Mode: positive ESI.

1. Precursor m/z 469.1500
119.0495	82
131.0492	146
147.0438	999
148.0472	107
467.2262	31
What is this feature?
Ion C25H25O9+, likely [M+H]+ of C25H24O9; structure open. (p = 0.84). Eluted at 5.0 min.
Possible structures for C25H24O9 [M+H]+ (probability): O=C(C=Cc1ccccc1)OC1CC(O)(C(=O)O)CC(OC(=O)C=Cc2ccc(O)cc2)C1O (in silico), p=0.10; O=C(C=Cc1ccccc1)OC1CC(O)(C(=O)O)CC(O)C1OC(=O)C=Cc1ccc(O)cc1 (in silico), p=0.04; other, p=0.86

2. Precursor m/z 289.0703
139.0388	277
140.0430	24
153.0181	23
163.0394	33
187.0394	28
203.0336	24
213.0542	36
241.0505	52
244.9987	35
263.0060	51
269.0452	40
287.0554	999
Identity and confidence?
Ion C15H13O6+, likely [M+H]+ of C15H12O6; structure open. Eluted at 3.4 min.

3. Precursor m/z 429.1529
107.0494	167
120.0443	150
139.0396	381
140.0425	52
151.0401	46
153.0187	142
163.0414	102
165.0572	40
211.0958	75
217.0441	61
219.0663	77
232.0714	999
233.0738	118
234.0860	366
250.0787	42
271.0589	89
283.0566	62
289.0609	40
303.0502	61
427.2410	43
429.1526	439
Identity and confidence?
Low-mass fragments fit 139.0396 C7H7O3+, 107.0494 C7H7O+. Eluted at 4.1 min.

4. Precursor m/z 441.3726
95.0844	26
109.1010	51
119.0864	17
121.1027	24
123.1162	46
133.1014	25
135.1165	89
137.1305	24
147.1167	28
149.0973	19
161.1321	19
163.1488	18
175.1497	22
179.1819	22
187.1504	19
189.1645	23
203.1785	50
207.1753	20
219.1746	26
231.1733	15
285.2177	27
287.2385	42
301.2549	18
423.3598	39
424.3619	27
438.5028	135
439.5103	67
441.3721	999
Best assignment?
Ion formula C30H49O2+; adduct and structure open. Eluted at 9.0 min.

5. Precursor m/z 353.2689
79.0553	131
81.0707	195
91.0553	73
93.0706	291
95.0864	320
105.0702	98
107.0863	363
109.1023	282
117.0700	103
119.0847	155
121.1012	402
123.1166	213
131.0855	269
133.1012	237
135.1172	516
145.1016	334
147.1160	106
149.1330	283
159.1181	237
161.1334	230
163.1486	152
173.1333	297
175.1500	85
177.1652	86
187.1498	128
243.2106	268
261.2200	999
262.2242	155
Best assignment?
Ion formula C21H37O4+; adduct and structure open. Class: Fatty Acyls. (p = 1.00). Eluted at 6.9 min.

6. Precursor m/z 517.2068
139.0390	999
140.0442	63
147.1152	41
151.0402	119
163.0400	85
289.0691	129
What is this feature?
Ion C27H33O10+, likely [M+H]+ of C27H32O10; structure open. Class: Flavonoids. (p = 0.78). Eluted at 5.0 min.

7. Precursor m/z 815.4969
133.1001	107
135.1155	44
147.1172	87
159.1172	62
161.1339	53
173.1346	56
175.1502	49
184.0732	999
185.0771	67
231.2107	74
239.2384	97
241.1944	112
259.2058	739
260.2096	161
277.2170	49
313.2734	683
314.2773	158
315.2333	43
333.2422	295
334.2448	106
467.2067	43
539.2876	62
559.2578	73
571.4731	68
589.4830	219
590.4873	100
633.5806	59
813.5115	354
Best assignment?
Low-mass fragments fit 159.1172 C12H15+, 147.1172 C11H15+. Eluted at 9.5 min.

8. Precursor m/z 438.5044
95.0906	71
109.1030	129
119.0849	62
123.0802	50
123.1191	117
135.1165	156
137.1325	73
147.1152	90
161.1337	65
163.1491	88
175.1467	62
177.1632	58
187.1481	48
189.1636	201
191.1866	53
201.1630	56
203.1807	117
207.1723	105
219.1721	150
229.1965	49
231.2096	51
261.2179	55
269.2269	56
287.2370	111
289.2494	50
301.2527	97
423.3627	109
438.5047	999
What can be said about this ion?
Ion formula probably C30H64N+. Eluted at 9.0 min.

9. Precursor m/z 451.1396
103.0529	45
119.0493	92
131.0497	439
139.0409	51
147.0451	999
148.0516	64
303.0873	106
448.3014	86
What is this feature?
Ion C25H23O8+, likely [M+H]+ of C25H22O8; structure open. (p = 0.74). Eluted at 5.1 min.

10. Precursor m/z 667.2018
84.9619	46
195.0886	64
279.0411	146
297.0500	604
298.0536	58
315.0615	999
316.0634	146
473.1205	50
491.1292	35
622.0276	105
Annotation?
Formula candidates: C29H35N2O16+, score 0.08. Eluted at 2.2 min.

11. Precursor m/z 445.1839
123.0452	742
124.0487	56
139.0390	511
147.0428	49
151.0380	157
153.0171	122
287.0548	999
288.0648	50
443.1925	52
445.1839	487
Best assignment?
Ion formula probably C22H30NaO8+. Another ion of the same compound would help confirm this. (p = 0.51). Eluted at 4.1 min.

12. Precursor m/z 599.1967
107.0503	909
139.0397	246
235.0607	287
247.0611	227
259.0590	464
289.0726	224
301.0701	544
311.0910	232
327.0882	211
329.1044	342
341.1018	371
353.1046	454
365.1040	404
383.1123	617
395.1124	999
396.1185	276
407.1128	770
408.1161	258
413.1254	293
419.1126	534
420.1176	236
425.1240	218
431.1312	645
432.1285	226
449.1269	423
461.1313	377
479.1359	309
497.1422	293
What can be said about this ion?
Ion formula C27H35O15+; adduct and structure open. Eluted at 3.8 min.

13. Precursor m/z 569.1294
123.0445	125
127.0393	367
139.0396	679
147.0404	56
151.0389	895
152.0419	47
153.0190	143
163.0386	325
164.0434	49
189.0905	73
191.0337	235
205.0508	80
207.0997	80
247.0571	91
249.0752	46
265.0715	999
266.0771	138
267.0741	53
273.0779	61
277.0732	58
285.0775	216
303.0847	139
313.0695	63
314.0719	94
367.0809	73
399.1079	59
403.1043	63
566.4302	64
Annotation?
Ion C28H25O13+, likely [M+H]+ of C28H24O13; structure open. (p = 0.89). Eluted at 4.0 min.

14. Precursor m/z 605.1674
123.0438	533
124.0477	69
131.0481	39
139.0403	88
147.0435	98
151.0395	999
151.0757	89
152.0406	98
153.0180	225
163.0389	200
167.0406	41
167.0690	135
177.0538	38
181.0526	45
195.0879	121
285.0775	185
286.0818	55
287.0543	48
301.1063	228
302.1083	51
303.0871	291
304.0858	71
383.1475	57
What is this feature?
Ion formula probably C32H29O12+. (p = 0.70). Eluted at 4.6 min.

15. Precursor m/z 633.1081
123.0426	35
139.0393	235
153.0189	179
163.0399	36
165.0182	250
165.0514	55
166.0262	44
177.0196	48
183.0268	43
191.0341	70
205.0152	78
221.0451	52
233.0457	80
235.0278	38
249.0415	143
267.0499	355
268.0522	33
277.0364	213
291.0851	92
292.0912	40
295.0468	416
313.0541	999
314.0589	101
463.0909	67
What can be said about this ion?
Ion C28H25O17+, likely [M+H]+ of C28H24O17; structure open. (p = 0.96). Eluted at 1.8 min.
Possible structures for C28H24O17 [M+H]+ (probability): O=C(OC1Cc2c(O)cc3c(c2OC1c1cc(O)c(O)c(O)c1)C1(O)C(=O)OC(C(O)CO)C1(O)O3)c1cc(O)c(O)c(O)c1, p=0.37; O=C1OC(C(O)COc2c(O)cc(O)c3c2OC(c2cc(O)c(O)c(O)c2)C(OC(=O)c2cc(O)c(O)c(O)c2)C3)C(O)=C1O, p=0.03; other, p=0.60

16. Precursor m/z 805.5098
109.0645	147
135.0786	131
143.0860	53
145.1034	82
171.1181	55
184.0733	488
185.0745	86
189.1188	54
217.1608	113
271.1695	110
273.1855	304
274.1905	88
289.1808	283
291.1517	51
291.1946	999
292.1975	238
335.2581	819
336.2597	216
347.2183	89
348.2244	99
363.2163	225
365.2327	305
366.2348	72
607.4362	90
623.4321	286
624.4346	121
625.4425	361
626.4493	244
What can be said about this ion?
Low-mass fragments fit 171.1181 C13H15+, 143.0860 C11H11+. Eluted at 8.4 min.

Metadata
Source given for the study: food metagenome
MS platform: maXis
Study design: A broad survey of food and beverage samples (plant, animal, fungal, complex foods and drinks) profiled by untargeted LC-MS/MS after a standard ethanol extraction. The design is a reference catalogue of many food types rather than a controlled intervention.
Material: Tea_oolong
Extract: ethanol-water (19:1)
Setting: solid material, frozen
Method: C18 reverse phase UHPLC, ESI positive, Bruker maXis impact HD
Food category: food_source_plant
Dataset: GFOP - Food - Beverage - Data set 1
Tags: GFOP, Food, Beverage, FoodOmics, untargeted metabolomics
